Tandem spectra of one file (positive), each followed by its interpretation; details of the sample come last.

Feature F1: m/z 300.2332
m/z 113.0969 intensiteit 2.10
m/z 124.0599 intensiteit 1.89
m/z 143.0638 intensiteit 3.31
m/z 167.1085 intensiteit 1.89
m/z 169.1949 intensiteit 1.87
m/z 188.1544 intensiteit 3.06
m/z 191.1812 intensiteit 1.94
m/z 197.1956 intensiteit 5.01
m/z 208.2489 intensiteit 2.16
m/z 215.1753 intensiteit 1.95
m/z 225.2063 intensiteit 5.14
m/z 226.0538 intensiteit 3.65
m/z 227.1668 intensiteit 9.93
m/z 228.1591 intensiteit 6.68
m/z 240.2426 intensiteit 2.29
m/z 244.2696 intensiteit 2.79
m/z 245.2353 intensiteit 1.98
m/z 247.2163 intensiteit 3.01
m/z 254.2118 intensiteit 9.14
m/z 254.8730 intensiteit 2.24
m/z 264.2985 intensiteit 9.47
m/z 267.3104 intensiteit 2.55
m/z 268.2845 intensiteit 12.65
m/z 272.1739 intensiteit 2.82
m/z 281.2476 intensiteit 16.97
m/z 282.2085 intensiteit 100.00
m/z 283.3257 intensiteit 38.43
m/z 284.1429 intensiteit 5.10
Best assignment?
The ion is C18H31NNaO+. Another ion of the same compound would help confirm this. Much of the strong signal is not assigned to this ion. It comes off at 23.4 min.

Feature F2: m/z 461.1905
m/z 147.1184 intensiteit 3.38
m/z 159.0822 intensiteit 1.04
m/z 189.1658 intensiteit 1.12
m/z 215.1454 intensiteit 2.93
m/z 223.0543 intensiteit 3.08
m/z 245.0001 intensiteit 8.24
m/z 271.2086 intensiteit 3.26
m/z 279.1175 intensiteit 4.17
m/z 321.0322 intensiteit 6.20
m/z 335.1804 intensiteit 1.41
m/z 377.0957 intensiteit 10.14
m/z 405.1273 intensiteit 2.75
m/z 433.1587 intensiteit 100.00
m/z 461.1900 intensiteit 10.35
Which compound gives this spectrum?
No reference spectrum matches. Tentative formulas, best first: C18H29N4O10+, score 0.10. Precursor loses C2H4 to 433.1587. It comes off at 23.5 min.

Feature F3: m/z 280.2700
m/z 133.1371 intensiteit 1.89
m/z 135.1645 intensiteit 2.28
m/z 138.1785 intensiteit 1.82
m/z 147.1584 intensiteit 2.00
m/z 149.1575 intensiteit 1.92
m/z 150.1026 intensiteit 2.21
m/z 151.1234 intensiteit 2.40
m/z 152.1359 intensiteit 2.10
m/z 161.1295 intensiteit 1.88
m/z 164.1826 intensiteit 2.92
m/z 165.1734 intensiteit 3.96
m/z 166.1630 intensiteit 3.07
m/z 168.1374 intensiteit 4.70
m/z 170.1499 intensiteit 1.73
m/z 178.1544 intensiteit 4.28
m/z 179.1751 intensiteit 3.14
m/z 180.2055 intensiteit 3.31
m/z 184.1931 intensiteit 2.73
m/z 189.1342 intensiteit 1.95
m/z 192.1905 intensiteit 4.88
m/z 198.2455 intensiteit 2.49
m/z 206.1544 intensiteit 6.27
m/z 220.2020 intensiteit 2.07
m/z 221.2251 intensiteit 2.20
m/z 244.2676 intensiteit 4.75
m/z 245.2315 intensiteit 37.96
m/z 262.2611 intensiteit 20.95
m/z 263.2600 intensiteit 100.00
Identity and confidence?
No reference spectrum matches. Formula: undetermined. Precursor loses H2O to 262.2611, H2O + NH3 to 245.2315. It comes off at 25.1 min.

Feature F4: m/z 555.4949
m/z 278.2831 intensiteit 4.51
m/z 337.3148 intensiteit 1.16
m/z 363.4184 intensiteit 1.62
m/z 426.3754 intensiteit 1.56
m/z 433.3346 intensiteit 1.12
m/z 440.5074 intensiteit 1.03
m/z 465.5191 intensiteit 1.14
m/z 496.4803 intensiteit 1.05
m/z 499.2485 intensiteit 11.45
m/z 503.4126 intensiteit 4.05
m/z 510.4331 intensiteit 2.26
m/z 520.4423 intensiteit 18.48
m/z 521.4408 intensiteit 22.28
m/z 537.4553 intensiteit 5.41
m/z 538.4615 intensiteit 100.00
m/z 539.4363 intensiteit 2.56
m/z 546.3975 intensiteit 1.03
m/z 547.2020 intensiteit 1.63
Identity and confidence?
Tentative composition C36H63N2O2+. Another ion of the same compound would help confirm this. (p = 0.51). It comes off at 25.3 min.
Peak formulas, by exact mass: 538.4615 = C36H60NO2+ (NH3 lost)

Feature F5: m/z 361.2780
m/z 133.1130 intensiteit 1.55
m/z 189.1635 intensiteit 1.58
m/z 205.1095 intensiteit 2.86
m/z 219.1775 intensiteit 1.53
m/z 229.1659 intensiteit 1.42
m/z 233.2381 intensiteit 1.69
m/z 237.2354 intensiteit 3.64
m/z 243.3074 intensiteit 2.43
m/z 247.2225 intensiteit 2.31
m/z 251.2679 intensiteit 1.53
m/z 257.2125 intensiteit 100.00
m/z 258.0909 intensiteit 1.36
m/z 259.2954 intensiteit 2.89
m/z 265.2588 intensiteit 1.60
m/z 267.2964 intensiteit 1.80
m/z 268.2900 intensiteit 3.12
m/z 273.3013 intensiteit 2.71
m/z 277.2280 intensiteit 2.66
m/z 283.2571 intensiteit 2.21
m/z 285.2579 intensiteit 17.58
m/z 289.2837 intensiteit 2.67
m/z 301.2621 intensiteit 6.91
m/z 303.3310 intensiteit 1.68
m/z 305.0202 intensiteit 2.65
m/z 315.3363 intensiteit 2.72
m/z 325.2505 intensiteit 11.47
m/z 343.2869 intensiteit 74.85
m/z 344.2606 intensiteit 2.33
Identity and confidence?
Ion C23H37O3+, likely [M+H]+ of C23H36O3; structure open. This scan alone may not settle the call. (p = 0.70). It comes off at 24.1 min.
Peak formulas, by exact mass: 257.2125 = C15H29O3+ (C8H8 lost); 285.2579 = C21H33+ (C2H4O3 lost)

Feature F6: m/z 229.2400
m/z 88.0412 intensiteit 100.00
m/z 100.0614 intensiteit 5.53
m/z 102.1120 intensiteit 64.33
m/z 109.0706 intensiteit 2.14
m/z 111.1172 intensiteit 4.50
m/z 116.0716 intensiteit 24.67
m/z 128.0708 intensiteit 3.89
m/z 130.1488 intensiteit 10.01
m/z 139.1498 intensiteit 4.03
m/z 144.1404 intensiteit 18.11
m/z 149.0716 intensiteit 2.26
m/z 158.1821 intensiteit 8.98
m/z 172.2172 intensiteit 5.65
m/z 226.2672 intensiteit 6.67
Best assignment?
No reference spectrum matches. Formula: undetermined. It comes off at 22.2 min.

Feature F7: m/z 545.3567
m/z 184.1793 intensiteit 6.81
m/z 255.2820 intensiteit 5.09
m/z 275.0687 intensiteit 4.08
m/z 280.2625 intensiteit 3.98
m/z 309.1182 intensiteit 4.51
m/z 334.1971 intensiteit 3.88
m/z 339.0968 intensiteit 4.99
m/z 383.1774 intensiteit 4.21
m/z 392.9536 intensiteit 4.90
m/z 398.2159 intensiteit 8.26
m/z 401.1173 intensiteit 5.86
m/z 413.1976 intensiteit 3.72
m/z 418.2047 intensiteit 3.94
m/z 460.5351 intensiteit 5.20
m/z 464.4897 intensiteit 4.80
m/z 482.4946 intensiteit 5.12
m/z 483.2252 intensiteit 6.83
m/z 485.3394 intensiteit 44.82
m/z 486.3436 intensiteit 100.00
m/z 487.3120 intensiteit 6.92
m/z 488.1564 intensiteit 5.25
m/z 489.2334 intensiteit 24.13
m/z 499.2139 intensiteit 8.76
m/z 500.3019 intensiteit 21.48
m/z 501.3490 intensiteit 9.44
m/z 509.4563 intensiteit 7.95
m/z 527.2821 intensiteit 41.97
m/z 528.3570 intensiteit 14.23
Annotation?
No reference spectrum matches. Formula: undetermined. Precursor loses C2H7N to 500.3019, C2H4O2 to 485.3394. It comes off at 24.9 min.

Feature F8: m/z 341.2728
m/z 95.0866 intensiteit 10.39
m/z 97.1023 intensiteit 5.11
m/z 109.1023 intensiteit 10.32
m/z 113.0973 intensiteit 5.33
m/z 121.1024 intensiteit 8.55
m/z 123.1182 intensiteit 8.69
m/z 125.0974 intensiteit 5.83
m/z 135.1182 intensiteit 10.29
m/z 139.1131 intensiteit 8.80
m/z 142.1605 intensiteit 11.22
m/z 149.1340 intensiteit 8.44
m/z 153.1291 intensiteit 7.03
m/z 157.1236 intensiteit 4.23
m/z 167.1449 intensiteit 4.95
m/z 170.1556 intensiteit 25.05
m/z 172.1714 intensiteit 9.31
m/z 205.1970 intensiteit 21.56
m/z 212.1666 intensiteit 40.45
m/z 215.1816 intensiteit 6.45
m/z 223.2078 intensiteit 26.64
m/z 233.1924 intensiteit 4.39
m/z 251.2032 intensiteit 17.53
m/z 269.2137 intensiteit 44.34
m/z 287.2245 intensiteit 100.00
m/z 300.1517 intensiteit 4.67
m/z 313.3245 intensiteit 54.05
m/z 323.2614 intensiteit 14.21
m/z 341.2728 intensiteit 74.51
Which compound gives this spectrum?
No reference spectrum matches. Formula: undetermined. Precursor loses H2O to 323.2614. Low-mass fragments fit 142.1605 C9H20N+, 97.1023 C7H13+. It comes off at 22.3 min.

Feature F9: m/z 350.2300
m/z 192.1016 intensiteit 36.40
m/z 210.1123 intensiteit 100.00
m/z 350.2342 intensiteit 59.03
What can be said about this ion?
Ion C18H33NNaO4+, likely [M+Na]+ of C18H33NO4; structure open. (p = 0.77). It comes off at 23.0 min.
Peak formulas, by exact mass: 192.1016 = C9H15NNaO2+ (C9H18O2 lost); 350.2342 = precursor

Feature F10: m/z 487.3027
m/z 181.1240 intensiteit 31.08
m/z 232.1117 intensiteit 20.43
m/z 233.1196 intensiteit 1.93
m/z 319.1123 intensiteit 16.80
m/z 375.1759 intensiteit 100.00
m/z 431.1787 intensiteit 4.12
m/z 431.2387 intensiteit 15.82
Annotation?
Ion C29H44O4P+, likely [M+H]+ of C29H43O4P; structure open. (p = 0.74). It comes off at 23.7 min.
Structure candidates for C29H43O4P [M+H]+, most likely first: CC(C)(C)c1cc2c(c(C(C)(C)C)c1)OP(=O)(O)Oc1c(cc(C(C)(C)C)cc1C(C)(C)C)C2: 36%; not listed: 64%
Peak formulas, by exact mass: 319.1123 = C17H20O4P+ (C12H24 lost); 375.1759 = C21H28O4P+ (C8H16 lost); 431.2387 = C25H36O4P+ (C4H8 lost)

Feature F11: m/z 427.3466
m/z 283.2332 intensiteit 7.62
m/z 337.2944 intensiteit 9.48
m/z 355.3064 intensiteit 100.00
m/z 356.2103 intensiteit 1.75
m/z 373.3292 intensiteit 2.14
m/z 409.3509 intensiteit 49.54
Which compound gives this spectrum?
Tentative composition C25H47O5+. This scan alone may not settle the call. (p = 0.79). It comes off at 24.9 min.
Peak formulas, by exact mass: 283.2332 = C17H31O3+ (C8H16O2 lost); 337.2944 = C25H37+ (H10O5 lost); 355.3064 = C25H39O+ (H8O4 lost)

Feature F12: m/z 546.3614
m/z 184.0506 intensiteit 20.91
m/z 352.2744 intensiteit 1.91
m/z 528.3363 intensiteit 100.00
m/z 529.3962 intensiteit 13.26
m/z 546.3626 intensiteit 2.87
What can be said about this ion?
The ion is C28H53NO7P+. This scan alone may not settle the call. Much of the strong signal is not assigned to this ion. It comes off at 23.0 min.

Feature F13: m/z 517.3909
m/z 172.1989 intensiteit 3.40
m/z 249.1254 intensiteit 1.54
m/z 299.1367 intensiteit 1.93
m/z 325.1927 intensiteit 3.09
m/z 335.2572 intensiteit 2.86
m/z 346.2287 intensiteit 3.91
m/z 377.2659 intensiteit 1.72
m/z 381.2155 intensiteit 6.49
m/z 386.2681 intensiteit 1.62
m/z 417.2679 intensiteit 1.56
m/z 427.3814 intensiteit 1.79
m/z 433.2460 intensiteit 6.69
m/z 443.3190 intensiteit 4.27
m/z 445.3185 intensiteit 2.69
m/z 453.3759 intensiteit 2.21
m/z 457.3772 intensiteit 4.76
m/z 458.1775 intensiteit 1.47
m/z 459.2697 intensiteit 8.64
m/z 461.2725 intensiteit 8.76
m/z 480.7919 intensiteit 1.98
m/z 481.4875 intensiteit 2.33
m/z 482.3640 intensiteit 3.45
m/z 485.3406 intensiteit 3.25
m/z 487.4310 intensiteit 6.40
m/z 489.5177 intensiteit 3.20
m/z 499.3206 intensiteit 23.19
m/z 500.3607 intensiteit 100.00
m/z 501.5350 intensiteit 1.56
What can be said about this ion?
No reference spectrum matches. Formula: undetermined. It comes off at 23.1 min.

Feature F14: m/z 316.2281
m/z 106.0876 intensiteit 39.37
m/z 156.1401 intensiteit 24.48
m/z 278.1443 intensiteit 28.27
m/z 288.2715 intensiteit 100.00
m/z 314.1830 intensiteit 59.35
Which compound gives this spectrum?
Tentative composition C18H31NNaO2+. Another ion of the same compound would help confirm this. It comes off at 22.7 min.

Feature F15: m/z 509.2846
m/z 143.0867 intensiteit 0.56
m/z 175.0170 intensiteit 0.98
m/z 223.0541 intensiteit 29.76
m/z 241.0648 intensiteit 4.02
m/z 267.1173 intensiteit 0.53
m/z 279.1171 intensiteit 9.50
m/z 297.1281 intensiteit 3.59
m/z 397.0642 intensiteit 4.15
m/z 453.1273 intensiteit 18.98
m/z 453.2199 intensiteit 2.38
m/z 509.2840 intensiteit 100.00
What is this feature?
Ion C29H43NaO4P+, likely [M+Na]+ of C29H43O4P; structure open. Another ion of the same compound would help confirm this. (p = 0.77). It comes off at 23.9 min.
Peak formulas, by exact mass: 453.2199 = C25H35NaO4P+ (C4H8 lost); 509.2840 = precursor

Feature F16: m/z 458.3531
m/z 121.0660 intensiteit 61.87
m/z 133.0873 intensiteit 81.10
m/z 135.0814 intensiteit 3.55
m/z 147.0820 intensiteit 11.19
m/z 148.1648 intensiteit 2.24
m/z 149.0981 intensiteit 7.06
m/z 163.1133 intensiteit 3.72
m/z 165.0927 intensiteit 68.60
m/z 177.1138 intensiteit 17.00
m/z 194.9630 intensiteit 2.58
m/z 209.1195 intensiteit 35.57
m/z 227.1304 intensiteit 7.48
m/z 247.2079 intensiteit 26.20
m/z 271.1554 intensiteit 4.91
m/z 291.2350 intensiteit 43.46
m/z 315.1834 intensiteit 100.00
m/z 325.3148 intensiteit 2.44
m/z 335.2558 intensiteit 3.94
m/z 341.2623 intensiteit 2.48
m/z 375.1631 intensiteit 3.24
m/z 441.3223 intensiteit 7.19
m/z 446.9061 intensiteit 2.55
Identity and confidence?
Tentatively CCCCCCC(C)(C)c1ccc(OCCOCCOCCOCCOCCO)cc1 or a related isomer (C25H44O6, [M+NH4]+). (p = 0.52). It comes off at 22.2 min.
Structure candidates for C25H44O6 [M+NH4]+, most likely first: CCCCCCC(C)(C)c1ccc(OCCOCCOCCOCCOCCO)cc1: 26%; CCCCCCCCCc1ccc(OCCOCCOCCOCCOCCO)cc1: 11%; CCCCCC(C)(CC)c1ccc(OCCOCCOCCOCCOCCO)cc1: 4%; CCC(C)CCC(CC)c1ccc(OCCOCCOCCOCCOCCO)cc1: 4%; not listed: 55%
Peak formulas, by exact mass: 121.0660 = C8H9O+; 147.0820 = C10H11O+; 149.0981 = C10H13O+; 165.0927 = C10H13O2+; 209.1195 = C12H17O3+; 227.1304 = C12H19O4+; 247.2079 = C17H27O+; 271.1554 = C14H23O5+ (C11H25NO lost); 315.1834 = C16H27O6+ (C9H21N lost); 441.3223 = C25H45O6+ (NH3 lost)

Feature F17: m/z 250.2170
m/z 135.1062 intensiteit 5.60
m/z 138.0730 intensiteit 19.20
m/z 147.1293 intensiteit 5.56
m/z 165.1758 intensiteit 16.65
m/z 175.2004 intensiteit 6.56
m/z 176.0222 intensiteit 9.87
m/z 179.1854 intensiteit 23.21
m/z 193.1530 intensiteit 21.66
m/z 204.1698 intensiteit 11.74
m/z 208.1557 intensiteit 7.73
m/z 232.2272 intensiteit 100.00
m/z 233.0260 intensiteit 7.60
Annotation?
Tentative composition C16H28NO+. This scan alone may not settle the call. Much of the strong signal is not assigned to this ion. It comes off at 22.3 min.

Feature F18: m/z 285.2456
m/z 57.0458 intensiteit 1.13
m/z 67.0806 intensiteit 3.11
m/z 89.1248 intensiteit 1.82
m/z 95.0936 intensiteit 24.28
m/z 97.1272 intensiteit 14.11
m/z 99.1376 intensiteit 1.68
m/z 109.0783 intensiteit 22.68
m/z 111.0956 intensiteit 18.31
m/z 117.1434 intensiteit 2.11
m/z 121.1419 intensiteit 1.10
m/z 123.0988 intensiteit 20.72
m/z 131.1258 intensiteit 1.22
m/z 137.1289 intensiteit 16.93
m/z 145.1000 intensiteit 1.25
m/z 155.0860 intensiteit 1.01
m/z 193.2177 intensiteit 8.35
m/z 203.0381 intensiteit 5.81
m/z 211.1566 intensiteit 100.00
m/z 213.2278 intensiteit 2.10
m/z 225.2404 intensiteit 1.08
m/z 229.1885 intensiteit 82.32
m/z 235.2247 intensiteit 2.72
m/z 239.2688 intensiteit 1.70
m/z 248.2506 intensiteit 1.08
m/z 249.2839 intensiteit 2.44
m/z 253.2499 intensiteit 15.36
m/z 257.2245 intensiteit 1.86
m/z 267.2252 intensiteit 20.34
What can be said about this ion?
The ion is C17H33O3+. This scan alone may not settle the call. Much of the strong signal is not assigned to this ion. It comes off at 24.9 min.

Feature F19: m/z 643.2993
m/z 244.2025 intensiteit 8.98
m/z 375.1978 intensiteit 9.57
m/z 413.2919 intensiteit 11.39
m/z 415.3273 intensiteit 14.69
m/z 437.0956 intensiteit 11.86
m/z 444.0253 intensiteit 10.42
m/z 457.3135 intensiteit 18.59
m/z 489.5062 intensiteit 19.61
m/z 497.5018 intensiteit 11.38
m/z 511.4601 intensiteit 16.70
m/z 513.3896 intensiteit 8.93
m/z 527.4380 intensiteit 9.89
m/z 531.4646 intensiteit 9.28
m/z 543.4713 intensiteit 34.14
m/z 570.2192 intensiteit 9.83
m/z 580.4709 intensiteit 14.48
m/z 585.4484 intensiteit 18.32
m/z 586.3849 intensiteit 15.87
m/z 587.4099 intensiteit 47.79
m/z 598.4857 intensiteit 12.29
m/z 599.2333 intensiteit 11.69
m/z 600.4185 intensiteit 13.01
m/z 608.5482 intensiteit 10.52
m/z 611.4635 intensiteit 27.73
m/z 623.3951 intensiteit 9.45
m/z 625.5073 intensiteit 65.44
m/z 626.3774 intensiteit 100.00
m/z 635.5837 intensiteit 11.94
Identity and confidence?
Tentative composition C33H50NaO7P2+. Another ion of the same compound would help confirm this. It comes off at 24.3 min.

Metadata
Organism or sample type: Mus musculus
Mass spectrometer: LTQ Orbitrap Velos
Preparation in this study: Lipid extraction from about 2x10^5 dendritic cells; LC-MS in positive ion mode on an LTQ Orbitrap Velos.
Sample: method: lipidomics, positive mode, LTQ Orbitrap Velos; time: 4 h; material: dendritic cells; treatment: West Nile virus wild type (WNV-NY)
Title: Mouse dendritic cell lipidome response to wild-type West Nile virus (WNV-NY)
